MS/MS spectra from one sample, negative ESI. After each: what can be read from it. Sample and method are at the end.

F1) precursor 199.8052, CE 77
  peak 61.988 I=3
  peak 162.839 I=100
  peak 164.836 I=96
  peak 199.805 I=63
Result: Likely inorganic or metal-containing ion. A better scan would help confirm this. Confidence 0.78. Eluted at 459 s.

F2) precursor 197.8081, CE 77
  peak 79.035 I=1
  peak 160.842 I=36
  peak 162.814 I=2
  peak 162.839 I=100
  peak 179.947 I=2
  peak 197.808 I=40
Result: Likely inorganic or metal-containing ion. Confidence 0.65. Eluted at 456 s.

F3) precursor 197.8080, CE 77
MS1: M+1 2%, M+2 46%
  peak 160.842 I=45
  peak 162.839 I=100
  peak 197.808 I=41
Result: Likely inorganic or metal-containing ion. A better scan would help confirm this. Confidence 0.78. Eluted at 460 s.

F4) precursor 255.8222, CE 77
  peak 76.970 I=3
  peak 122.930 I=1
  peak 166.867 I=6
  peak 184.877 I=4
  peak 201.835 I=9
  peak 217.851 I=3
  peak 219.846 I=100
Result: Likely inorganic or metal-containing ion. Confidence 0.80. Eluted at 460 s.

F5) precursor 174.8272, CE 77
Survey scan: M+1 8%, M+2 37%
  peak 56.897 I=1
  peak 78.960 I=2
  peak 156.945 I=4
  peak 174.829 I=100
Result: Likely inorganic or metal-containing ion. A better scan would help confirm this. Confidence 0.78. Eluted at 457 s.

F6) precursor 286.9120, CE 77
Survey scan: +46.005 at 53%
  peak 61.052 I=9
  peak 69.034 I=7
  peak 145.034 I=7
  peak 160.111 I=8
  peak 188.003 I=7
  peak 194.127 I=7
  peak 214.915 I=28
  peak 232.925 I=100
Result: Likely inorganic or metal-containing ion. A better scan would help confirm this. Confidence 0.78. Eluted at 459 s.

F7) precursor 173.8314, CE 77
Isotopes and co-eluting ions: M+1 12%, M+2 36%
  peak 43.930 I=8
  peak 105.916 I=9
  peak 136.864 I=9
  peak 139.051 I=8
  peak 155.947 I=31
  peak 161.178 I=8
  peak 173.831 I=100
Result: Likely inorganic or metal-containing ion. Confidence 0.65. Eluted at 458 s.

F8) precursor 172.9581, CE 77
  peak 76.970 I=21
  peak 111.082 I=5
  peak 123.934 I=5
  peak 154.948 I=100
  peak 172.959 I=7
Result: Likely inorganic or metal-containing ion. A better scan would help confirm this. Confidence 0.78. The spectrum may be mixed. Eluted at 457 s.

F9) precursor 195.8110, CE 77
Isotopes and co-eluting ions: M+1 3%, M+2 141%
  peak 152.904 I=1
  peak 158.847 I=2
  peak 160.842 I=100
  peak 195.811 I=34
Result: Likely inorganic or metal-containing ion. A better scan would help confirm this. Confidence 0.78. Eluted at 457 s.

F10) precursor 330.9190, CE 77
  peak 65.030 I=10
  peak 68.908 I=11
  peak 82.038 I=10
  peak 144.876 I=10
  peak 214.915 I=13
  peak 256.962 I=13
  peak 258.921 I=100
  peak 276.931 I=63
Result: Likely inorganic or metal-containing ion. Confidence 0.80. Eluted at 458 s.

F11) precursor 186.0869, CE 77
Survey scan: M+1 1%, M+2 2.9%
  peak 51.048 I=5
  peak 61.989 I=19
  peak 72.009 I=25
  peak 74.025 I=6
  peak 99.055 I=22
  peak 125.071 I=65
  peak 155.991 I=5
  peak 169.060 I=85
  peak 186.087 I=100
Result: Losses from the precursor: NH3 to 169.060. Eluted at 459 s.

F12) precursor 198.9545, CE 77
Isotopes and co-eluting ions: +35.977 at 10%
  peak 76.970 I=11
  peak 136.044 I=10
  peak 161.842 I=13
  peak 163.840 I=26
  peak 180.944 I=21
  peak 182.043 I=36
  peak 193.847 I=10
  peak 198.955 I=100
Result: Likely inorganic or metal-containing ion. Confidence 0.80. Eluted at 458 s.

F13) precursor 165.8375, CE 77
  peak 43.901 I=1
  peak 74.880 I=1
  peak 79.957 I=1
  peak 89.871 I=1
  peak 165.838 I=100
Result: Likely inorganic or metal-containing ion. Confidence 0.65. Eluted at 457 s.

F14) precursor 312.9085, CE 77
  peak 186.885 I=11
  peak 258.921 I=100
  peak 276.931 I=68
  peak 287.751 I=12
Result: Likely inorganic or metal-containing ion. Confidence 0.65. Eluted at 458 s.

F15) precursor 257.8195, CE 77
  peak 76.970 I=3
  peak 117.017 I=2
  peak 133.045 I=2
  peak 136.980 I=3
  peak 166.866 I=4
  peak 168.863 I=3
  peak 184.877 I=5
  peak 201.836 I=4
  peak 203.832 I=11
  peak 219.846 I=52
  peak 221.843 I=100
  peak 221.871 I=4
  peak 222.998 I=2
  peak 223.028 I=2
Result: Likely inorganic or metal-containing ion. Confidence 0.80. Eluted at 459 s.

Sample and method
Species: Escherichia coli
Acquired on: Thermo Orbitrap Exploris 240
Time: 0 h
Strain: clinical isolate
Dose: 4x MIC
Material: bacterial cell pellet
Project: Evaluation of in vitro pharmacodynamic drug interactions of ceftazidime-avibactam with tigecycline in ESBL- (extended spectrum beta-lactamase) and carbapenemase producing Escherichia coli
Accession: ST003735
